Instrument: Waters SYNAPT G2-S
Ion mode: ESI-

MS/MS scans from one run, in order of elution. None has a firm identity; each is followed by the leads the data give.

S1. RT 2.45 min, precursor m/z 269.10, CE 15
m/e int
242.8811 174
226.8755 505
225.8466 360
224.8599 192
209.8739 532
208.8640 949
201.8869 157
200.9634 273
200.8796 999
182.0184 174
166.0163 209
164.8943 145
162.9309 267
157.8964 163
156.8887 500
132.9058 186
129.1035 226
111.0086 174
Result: No annotation.

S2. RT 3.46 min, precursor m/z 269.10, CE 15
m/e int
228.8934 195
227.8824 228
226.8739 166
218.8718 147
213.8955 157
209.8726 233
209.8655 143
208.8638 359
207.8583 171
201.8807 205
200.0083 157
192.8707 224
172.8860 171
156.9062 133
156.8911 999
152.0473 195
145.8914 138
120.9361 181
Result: No annotation.

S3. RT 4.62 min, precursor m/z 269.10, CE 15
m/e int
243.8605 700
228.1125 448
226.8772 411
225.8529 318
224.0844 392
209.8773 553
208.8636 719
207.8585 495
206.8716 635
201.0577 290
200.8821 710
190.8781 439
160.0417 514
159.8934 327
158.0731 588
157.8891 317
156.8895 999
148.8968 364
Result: Unknown.

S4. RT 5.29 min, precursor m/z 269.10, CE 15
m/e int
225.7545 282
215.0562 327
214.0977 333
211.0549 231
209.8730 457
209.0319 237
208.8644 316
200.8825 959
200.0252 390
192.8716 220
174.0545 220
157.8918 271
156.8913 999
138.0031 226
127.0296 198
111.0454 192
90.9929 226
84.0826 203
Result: Unassigned.

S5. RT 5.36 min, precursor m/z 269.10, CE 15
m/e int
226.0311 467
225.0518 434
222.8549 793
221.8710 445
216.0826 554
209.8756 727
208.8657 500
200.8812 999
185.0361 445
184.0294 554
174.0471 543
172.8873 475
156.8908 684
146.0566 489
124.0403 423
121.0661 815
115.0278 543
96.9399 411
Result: Unassigned.

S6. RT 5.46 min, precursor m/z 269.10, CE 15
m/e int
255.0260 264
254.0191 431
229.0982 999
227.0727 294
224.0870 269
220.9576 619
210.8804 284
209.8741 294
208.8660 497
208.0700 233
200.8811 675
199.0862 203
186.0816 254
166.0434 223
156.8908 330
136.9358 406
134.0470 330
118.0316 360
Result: No annotation.

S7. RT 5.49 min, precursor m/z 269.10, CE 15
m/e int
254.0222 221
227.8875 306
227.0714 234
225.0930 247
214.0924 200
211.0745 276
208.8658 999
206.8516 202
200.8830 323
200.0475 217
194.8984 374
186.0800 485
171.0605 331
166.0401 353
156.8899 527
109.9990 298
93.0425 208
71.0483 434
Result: Unassigned.

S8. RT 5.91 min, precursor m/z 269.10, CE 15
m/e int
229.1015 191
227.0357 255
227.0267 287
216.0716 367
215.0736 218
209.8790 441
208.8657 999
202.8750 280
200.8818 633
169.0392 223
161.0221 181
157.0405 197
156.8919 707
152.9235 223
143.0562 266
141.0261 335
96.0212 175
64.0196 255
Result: No annotation.
